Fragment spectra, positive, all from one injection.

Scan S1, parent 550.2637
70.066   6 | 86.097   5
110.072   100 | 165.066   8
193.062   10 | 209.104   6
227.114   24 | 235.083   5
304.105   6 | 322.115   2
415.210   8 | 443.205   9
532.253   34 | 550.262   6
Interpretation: Tentative composition C24H36N7O8+. RT 328 s.
Peak assignments: 70.066: C4H8N+ | 86.097: C5H12N+ | 110.072: C5H8N3+ | 165.066: C8H9N2O2+ | 193.062: C9H9N2O3+ | 209.104: C9H13N4O2+ | 235.083: C10H11N4O3+ | 304.105: C13H14N5O4+ | 443.205: C21H27N6O5+ | 532.253: C24H34N7O7+ (loss of H2O) | 550.262: precursor

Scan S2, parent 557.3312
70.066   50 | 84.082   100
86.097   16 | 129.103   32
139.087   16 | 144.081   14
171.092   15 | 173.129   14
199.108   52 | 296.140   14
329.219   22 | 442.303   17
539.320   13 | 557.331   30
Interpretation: Tentative composition C25H45N6O8+. RT 335 s.
Peak assignments: 70.066: C4H8N+ | 84.082: C5H10N+ | 86.097: C5H12N+ | 129.103: C6H13N2O+ | 139.087: C7H11N2O+ | 144.081: C10H10N+ | 171.092: C11H11N2+ | 173.129: C8H17N2O2+ | 199.108: C9H15N2O3+ | 296.140: C17H18N3O2+ | 329.219: C15H29N4O4+ | 442.303: C21H40N5O5+ | 539.320: C25H43N6O7+ (loss of H2O) | 557.331: precursor

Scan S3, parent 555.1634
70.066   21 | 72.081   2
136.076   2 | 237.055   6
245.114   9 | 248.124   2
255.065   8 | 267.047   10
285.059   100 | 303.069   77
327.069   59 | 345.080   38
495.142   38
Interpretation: Precursor loses C2H4O2 to 495.142. Formula candidates: C28H31N2O6S2+ (88% of fragment height). RT 332 s.

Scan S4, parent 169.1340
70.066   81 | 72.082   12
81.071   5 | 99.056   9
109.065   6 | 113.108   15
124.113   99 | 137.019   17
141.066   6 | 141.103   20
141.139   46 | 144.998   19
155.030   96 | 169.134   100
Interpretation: Tentative composition C9H17N2O+. RT 314 s.
Peak assignments: 70.066: C4H8N+ (loss of C5H9NO) | 72.082: C4H10N+ (loss of C5H7NO) | 81.071: C6H9+ (loss of C3H8N2O) | 99.056: C4H7N2O+ (loss of C5H10) | 109.065: C7H9O+ (loss of C2H8N2) | 113.108: C6H13N2+ (loss of C3H4O) | 124.113: C8H14N+ (loss of CH3NO) | 141.103: C7H13N2O+ (loss of C2H4) | 141.139: C8H17N2+ (loss of CO) | 169.134: precursor

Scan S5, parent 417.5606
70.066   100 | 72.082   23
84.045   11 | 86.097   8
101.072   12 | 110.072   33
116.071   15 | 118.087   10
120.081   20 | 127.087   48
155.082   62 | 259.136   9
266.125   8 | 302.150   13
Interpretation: Low-mass fragments fit 155.082 C7H11N2O2+, 127.087 C6H11N2O+, 120.081 C8H10N+, 118.087 C5H12NO2+, 116.071 C5H10NO2+, 110.072 C5H8N3+, 101.072 C4H9N2O+, 86.097 C5H12N+, 84.045 C4H6NO+. Often a marker: 120.081 (phenylalanine immonium), 110.072 (histidine immonium); isomers are possible. RT 349 s.

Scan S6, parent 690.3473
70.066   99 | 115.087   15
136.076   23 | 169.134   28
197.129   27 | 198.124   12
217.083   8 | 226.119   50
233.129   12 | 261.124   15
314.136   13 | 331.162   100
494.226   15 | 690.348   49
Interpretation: Tentative composition C32H48N7O10+. RT 320 s.
Peak assignments: 70.066: C4H8N+ | 115.087: C5H11N2O+ | 136.076: C8H10NO+ | 169.134: C9H17N2O+ | 197.129: C10H17N2O2+ | 198.124: C9H16N3O2+ | 217.083: C8H13N2O5+ | 226.119: C10H16N3O3+ | 233.129: C13H17N2O2+ | 261.124: C14H17N2O3+ | 314.136: C13H20N3O6+ | 494.226: C22H32N5O8+ | 690.348: precursor

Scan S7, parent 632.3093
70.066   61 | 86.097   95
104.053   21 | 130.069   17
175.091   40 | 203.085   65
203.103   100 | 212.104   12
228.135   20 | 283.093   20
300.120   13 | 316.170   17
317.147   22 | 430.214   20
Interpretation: C26H46N7O9S+; most likely C26H45N7O9S as [M+H]+. No structure assigned. This scan alone may not settle the call. RT 344 s.
Peak assignments: 70.066: C4H8N+ | 86.097: C5H12N+ | 104.053: C4H10NS+ | 130.069: C6H12NS+ | 175.091: C7H15N2OS+ | 203.103: C8H15N2O4+ | 212.104: C9H14N3O3+ | 228.135: C10H18N3O3+ | 283.093: C12H15N2O6+ | 300.120: C12H18N3O6+ | 317.147: C12H21N4O6+ | 430.214: C18H32N5O5S+

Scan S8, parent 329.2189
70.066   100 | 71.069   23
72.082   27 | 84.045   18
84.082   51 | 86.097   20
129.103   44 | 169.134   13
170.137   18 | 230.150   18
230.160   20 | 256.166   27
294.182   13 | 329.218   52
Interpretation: C15H29N4O4+; most likely C15H28N4O4 as [M+H]+. No structure assigned. RT 327 s.
Peak assignments: 70.066: C4H8N+ | 72.082: C4H10N+ | 84.045: C4H6NO+ | 84.082: C5H10N+ | 86.097: C5H12N+ | 129.103: C6H13N2O+ | 169.134: C9H17N2O+ | 230.150: C10H20N3O3+ (loss of C5H9NO) | 256.166: C12H22N3O3+ (loss of C3H7NO) | 294.182: C15H24N3O3+ (loss of H2O + NH3) | 329.218: precursor

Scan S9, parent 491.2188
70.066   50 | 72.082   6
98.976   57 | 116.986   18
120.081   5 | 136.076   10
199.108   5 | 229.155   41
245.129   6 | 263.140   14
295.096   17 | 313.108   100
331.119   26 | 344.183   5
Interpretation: Tentative composition C20H35N4O8S+. The call may need more than this one scan. RT 321 s.
Peak assignments: 70.066: C4H8N+ | 72.082: C4H10N+ | 120.081: C8H10N+ | 136.076: C8H10NO+ | 199.108: C9H15N2O3+ | 229.155: C11H21N2O3+ | 245.129: C14H17N2O2+ | 263.140: C14H19N2O3+ | 295.096: C10H19N2O6S+ | 344.183: C15H26N3O6+

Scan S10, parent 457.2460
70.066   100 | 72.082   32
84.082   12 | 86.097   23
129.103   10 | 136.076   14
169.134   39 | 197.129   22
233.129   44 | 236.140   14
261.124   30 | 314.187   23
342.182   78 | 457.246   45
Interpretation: C24H33N4O5+; most likely C24H32N4O5 as [M+H]+. No structure assigned. RT 321 s.
Candidates for C24H32N4O5 [M+H]+, with the chance of each: Mabetailiamide, CC(C)C1NC(=O)C2CCCN2C(=O)C(Cc2ccc(O)cc2)NC(=O)C2CCCN2C1=O (20%) | something else (80%)
Peak assignments: 70.066: C4H8N+ | 72.082: C4H10N+ | 84.082: C5H10N+ | 86.097: C5H12N+ | 129.103: C6H13N2O+ | 136.076: C8H10NO+ | 169.134: C9H17N2O+ | 197.129: C10H17N2O2+ | 233.129: C13H17N2O2+ | 236.140: C12H18N3O2+ | 261.124: C14H17N2O3+ | 314.187: C18H24N3O2+ | 342.182: C19H24N3O3+ | 457.246: precursor

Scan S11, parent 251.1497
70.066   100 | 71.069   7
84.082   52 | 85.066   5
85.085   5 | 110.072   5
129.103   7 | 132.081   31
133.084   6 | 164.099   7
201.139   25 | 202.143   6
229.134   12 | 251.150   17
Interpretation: Low-mass fragments fit 132.081 C9H10N+, 129.103 C6H13N2O+, 84.082 C5H10N+. Often a marker: 84.082 (lysine or pipecolate immonium); isomers are possible. RT 335 s.

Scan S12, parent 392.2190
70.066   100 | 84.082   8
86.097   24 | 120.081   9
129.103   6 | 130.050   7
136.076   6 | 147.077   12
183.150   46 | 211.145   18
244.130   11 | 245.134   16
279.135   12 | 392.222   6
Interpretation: [M+H]+ of C20H29N3O5; a weak lead is Pro-Leu-Tyr, CC(C)CC(NC(=O)C1CCCN1)C(=O)NC(Cc1ccc(O)cc1)C(=O)O or something close to it. RT 339 s.
Candidates for C20H29N3O5 [M+H]+, with the chance of each: Pro-Ile-Tyr, CCC(C)C(NC(=O)C1CCCN1)C(=O)NC(Cc1ccc(O)cc1)C(=O)O (25%) | Pro-Leu-Tyr, CC(C)CC(NC(=O)C1CCCN1)C(=O)NC(Cc1ccc(O)cc1)C(=O)O (6%) | something else (69%)
Peak assignments: 70.066: C4H8N+ | 84.082: C5H10N+ | 86.097: C5H12N+ | 120.081: C8H10N+ | 129.103: C6H13N2O+ | 130.050: C5H8NO3+ | 136.076: C8H10NO+ | 147.077: C5H11N2O3+ | 183.150: C10H19N2O+ | 211.145: C11H19N2O2+ | 244.130: C10H18N3O4+ | 245.134: C19H17+ | 279.135: C14H19N2O4+ | 392.222: precursor

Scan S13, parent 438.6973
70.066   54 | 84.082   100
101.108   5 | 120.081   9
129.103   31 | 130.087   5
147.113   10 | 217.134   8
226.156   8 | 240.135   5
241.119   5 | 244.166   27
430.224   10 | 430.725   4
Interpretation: Low-mass fragments fit 147.113 C6H15N2O2+, 130.087 C6H12NO2+, 129.103 C6H13N2O+, 120.081 C8H10N+, 101.108 C5H13N2+, 84.082 C5H10N+. Often a marker: 84.082 (lysine or pipecolate immonium); isomers are possible. RT 343 s.

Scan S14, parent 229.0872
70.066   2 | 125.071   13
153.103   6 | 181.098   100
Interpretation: Low-mass fragments fit 153.103 C8H13N2O+, 125.071 C6H9N2O+. RT 331 s.

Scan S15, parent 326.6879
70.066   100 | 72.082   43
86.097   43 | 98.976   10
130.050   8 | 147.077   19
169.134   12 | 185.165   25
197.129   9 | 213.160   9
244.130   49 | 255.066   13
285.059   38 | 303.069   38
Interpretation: Low-mass fragments fit 86.097 C5H12N+. Often a marker: 86.097 (leucine or isoleucine immonium); isomers are possible. RT 348 s.

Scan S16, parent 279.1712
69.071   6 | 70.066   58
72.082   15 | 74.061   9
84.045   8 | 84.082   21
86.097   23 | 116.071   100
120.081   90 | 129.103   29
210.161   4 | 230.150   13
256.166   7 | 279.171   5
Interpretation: Tentative composition C15H23N2O3+. The call may need more than this one scan. RT 317 s.
Candidates for C15H22N2O3 [M+H]+, with the chance of each: H-Leu-Phe-OH, CC(C)CC(N)C(=O)NC(Cc1ccccc1)C(=O)O (38%) | something else (62%)
Peak assignments: 69.071: C5H9+ | 70.066: C4H8N+ | 72.082: C4H10N+ | 74.061: C3H8NO+ | 84.045: C4H6NO+ | 84.082: C5H10N+ | 86.097: C5H12N+ | 116.071: C5H10NO2+ | 120.081: C8H10N+ | 129.103: C6H13N2O+ | 279.171: precursor

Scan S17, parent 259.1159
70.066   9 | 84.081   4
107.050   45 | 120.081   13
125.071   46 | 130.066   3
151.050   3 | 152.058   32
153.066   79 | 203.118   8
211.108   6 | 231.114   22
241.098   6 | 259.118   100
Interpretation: Low-mass fragments fit 153.066 C7H9N2O2+, 125.071 C6H9N2O+, 120.081 C8H10N+, 107.050 C7H7O+. Often a marker: 120.081 (phenylalanine immonium); isomers are possible. Formula candidates: C8H15N6O4+ (63% of fragment height). RT 339 s.

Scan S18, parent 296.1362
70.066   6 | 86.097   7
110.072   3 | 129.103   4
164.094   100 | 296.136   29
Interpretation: [M+H]+ of C12H17N5O4; best candidate, uncertain: N6,N6-Dimethyladenosine, CN(C)c1ncnc2c1ncn2C1OC(CO)C(O)C1O. Likely class: Purine nucleosides. RT 341 s.
Candidates for C12H17N5O4 [M+H]+, with the chance of each: N6,N6-Dimethyladenosine, CN(C)c1ncnc2c1ncn2C1OC(CO)C(O)C1O (57%) | something else (43%)
Peak assignments: 70.066: C4H8N+ | 86.097: C5H12N+ | 164.094: C7H10N5+ | 296.136: precursor

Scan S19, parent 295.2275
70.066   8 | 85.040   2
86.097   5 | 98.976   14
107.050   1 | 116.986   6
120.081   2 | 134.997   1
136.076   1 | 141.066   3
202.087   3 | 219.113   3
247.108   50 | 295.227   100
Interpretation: Low-mass fragments fit 86.097 C5H12N+. RT 320 s.

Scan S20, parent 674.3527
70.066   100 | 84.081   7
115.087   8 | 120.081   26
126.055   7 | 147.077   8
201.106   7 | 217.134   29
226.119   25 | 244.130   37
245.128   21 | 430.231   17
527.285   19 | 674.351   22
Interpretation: [M+H]+ of C32H47N7O9; a weak lead is CC(C)C(NC(=O)C(CO)NC(=O)C(CCC(N)=O)NC(=O)C1CCCN1C(=O)C1CCCN1C(=O)C(N)Cc1ccccc1)C(=O)O or something close to it. Likely class: Polypeptides. RT 326 s.
Candidates for C32H47N7O9 [M+H]+, with the chance of each: CC(C)C(NC(=O)C(CO)NC(=O)C(CCC(N)=O)NC(=O)C1CCCN1C(=O)C1CCCN1C(=O)C(N)Cc1ccccc1)C(=O)O (19%) | CC(N)C(=O)NC(C(=O)N1CCCC1C(=O)NC(Cc1ccc(O)cc1)C(=O)N1CCCC1C(=O)NC(CCC(N)=O)C(=O)O)C(C)C (5%) | CC(C)C(NC(=O)C1CCCN1C(=O)C(N)Cc1ccccc1)C(=O)NC(CO)C(=O)N1CCCC1C(=O)NC(CCC(N)=O)C(=O)O (in silico) (4%) | something else (72%)
Peak assignments: 70.066: C4H8N+ | 84.081: C5H10N+ | 115.087: C5H11N2O+ | 120.081: C8H10N+ | 126.055: C6H8NO2+ | 147.077: C5H11N2O3+ | 217.134: C13H17N2O+ | 226.119: C10H16N3O3+ | 244.130: C10H18N3O4+ | 430.231: C18H32N5O7+ | 527.285: C23H39N6O8+ | 674.351: precursor

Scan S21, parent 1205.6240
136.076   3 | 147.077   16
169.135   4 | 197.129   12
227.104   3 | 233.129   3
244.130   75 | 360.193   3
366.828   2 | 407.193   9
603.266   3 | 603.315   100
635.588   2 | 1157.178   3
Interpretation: C58H85N12O16+; most likely C29H42N6O8 as [2M+H]+. No structure assigned. This ion alone may not settle the call. RT 325 s.
Peak assignments: 147.077: C5H11N2O3+ | 197.129: C10H17N2O2+ | 244.130: C10H18N3O4+

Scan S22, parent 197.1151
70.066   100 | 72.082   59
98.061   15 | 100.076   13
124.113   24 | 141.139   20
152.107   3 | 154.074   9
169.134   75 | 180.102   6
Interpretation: Low-mass fragments fit 124.113 C8H14N+. RT 318 s.

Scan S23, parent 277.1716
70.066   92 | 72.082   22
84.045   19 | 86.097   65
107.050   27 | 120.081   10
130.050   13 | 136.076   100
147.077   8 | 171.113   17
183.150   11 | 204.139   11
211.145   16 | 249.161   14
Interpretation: Low-mass fragments fit 171.113 C8H15N2O2+, 120.081 C8H10N+, 86.097 C5H12N+, 84.045 C4H6NO+. Often a marker: 86.097 (leucine or isoleucine immonium), 84.045 (glutamate or glutamine fragment); isomers are possible. RT 344 s.

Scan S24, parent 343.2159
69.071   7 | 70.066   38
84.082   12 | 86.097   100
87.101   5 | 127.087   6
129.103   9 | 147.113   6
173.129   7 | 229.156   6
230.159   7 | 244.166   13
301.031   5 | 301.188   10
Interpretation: Low-mass fragments fit 173.129 C8H17N2O2+, 147.113 C6H15N2O2+, 129.103 C6H13N2O+, 127.087 C6H11N2O+, 86.097 C5H12N+, 84.082 C5H10N+. Often a marker: 86.097 (leucine or isoleucine immonium); isomers are possible. RT 314 s.

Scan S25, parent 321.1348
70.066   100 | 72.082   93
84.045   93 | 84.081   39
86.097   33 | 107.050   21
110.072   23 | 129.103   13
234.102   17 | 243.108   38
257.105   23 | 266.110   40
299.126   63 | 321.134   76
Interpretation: Low-mass fragments fit 129.103 C6H13N2O+, 110.072 C5H8N3+, 107.050 C7H7O+, 86.097 C5H12N+, 84.081 C5H10N+, 84.045 C4H6NO+. Often a marker: 110.072 (histidine immonium), 86.097 (leucine or isoleucine immonium), 84.081 (lysine or pipecolate immonium); isomers are possible. RT 315 s.

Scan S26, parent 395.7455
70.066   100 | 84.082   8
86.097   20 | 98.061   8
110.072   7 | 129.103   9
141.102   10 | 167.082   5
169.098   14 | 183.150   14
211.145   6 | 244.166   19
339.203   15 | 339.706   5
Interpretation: Low-mass fragments fit 169.098 C8H13N2O2+, 167.082 C8H11N2O2+, 141.102 C7H13N2O+, 129.103 C6H13N2O+, 110.072 C5H8N3+, 98.061 C5H8NO+, 86.097 C5H12N+, 84.082 C5H10N+. Often a marker: 86.097 (leucine or isoleucine immonium); isomers are possible. RT 313 s.

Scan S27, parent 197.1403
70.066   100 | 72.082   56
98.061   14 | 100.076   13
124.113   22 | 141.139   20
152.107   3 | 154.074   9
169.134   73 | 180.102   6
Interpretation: Low-mass fragments fit 169.134 C9H17N2O+, 141.139 C8H17N2+, 124.113 C8H14N+, 100.076 C5H10NO+, 98.061 C5H8NO+. RT 318 s.

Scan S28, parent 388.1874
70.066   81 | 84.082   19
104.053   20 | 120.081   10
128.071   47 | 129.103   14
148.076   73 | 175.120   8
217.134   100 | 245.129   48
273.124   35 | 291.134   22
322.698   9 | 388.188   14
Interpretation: Tentative composition C20H26N3O5+. Likely class: Carboxylic acids and derivatives. RT 316 s.
Peak assignments: 70.066: C4H8N+ | 84.082: C5H10N+ | 120.081: C8H10N+ | 128.071: C6H10NO2+ | 129.103: C6H13N2O+ | 148.076: C9H10NO+ | 217.134: C13H17N2O+ | 245.129: C14H17N2O2+ | 273.124: C15H17N2O3+ | 291.134: C15H19N2O4+ (loss of C5H7NO) | 388.188: precursor

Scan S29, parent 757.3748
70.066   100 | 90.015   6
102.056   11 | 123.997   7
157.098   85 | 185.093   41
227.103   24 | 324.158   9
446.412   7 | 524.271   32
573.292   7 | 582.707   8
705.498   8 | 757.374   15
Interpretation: C32H53N8O13+; most likely C32H52N8O13 as [M+H]+. No structure assigned. RT 347 s.
Peak assignments: 70.066: C4H8N+ | 102.056: C4H8NO2+ | 157.098: C7H13N2O2+ | 185.093: C8H13N2O3+ | 227.103: C10H15N2O4+ | 324.158: C16H18N7O+ | 524.271: C23H42NO12+ | 757.374: precursor

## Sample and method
Organism or sample type: Yokenella regensburgei
Mass spectrometer: Q Exactive
Preparation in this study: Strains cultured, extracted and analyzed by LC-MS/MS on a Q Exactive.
Strain: BAC068
Study: Tiny Earth JGI strains Batch 1
